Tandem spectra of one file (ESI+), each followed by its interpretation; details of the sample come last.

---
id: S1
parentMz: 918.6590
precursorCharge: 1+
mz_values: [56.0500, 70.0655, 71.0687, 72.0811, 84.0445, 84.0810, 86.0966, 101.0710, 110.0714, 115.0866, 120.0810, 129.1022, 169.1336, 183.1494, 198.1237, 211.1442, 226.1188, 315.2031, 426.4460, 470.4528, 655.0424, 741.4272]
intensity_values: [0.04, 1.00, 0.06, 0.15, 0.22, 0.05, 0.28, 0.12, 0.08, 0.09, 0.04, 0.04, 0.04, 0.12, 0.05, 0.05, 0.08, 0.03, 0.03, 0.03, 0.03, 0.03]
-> Small ions: 86.0966 C5H12N+, 84.0445 C4H6NO+, 70.0655 C4H8N+. Often a marker: 86.0966 (leucine or isoleucine immonium), 84.0445 (glutamate or glutamine fragment), 70.0655 (proline immonium); isomers are possible. Elutes at 264 s.

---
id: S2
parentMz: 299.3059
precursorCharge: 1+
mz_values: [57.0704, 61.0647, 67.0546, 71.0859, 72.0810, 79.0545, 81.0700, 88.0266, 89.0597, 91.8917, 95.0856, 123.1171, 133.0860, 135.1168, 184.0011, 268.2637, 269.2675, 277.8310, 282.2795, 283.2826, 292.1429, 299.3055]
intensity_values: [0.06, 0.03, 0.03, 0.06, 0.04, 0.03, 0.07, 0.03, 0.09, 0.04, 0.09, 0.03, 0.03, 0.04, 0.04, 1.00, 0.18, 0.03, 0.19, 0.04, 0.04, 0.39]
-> Neutral losses: NH3 to 282.2795, CH5N to 268.2637. Peaks explained: 282.2795 C18H36NO+, 268.2637 C17H34NO+, 95.0856 C7H11+, 81.0700 C6H9+. [M+H]+ of C18H38N2O; a weak lead is N-[3-(methylamino)propyl]tetradecanamide, CCCCCCCCCCCCCC(=O)NCCCNC or something close to it. Estimated probability 0.62. Elutes at 269 s.
Structure candidates for C18H38N2O [M+H]+, most likely first: N-[3-(methylamino)propyl]tetradecanamide, CCCCCCCCCCCCCC(=O)NCCCNC 62%; other 38%

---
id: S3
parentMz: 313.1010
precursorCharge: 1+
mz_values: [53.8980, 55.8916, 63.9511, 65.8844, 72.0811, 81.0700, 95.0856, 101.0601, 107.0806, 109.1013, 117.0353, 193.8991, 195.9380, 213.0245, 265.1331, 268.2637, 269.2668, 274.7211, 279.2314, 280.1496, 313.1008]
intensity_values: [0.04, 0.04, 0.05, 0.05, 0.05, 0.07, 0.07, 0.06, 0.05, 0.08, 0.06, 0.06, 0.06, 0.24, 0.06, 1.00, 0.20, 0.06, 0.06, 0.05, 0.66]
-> Small ions: 109.1013 C8H13+, 95.0856 C7H11+, 81.0700 C6H9+. Elutes at 269 s.

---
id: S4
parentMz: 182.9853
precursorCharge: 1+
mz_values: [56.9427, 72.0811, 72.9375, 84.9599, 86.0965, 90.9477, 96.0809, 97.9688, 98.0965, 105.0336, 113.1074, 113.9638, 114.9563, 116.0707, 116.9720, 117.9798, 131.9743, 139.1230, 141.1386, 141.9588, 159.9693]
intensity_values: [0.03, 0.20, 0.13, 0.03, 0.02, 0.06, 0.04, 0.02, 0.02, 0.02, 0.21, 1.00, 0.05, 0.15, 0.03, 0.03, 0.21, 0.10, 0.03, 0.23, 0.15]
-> Reads as inorganic or metal-containing ion. Estimated probability 0.80. Elutes at 271 s.

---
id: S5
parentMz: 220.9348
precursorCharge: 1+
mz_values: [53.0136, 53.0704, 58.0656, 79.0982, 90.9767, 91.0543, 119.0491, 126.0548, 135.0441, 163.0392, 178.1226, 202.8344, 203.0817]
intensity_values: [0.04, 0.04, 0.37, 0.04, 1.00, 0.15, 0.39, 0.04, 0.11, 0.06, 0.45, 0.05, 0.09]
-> Unassigned. Elutes at 271 s.

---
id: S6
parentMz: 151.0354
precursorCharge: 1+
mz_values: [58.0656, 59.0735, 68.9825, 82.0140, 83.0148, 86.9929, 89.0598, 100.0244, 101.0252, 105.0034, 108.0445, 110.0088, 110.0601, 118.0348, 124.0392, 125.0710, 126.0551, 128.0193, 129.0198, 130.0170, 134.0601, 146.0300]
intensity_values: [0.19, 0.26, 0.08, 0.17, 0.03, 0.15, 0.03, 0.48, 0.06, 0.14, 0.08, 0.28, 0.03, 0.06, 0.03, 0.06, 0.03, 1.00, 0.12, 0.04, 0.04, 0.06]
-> Likely magnesium adduct ion: MgC5H7N2O2+. A better scan would help confirm this. Estimated probability 0.77. Elutes at 272 s.

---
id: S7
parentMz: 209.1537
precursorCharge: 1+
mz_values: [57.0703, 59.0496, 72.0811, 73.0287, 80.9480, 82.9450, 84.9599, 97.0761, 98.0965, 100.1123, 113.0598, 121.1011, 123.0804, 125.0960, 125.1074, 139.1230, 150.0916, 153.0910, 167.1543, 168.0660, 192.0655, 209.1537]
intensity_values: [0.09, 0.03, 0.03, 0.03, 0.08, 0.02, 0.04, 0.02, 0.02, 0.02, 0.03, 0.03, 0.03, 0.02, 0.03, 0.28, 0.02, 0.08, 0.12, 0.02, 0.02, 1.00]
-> Neutral losses: C4H8 to 153.0910. Ion formula probably C13H21O2+. A better scan would help confirm this. Elutes at 273 s.

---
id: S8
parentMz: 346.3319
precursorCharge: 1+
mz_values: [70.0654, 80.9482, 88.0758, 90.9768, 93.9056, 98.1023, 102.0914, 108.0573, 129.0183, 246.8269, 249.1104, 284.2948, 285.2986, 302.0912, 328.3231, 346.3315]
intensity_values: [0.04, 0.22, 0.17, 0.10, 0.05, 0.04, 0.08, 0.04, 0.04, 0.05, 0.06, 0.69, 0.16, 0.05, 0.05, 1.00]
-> [M+H]+ of C20H43NO3; a weak lead is 2-[2-(2-hydroxyethoxy)ethyl-tetradecylamino]ethanol, CCCCCCCCCCCCCCN(CCO)CCOCCO or something close to it. Estimated probability 0.59. Elutes at 274 s.
Structure candidates for C20H43NO3 [M+H]+, most likely first: 2-[2-(2-hydroxyethoxy)ethyl-tetradecylamino]ethanol, CCCCCCCCCCCCCCN(CCO)CCOCCO 59%; other 41%

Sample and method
Sample origin: Homo sapiens
MS platform: Q Exactive
Material: human milk
Keywords: Human milk, Breastmilk
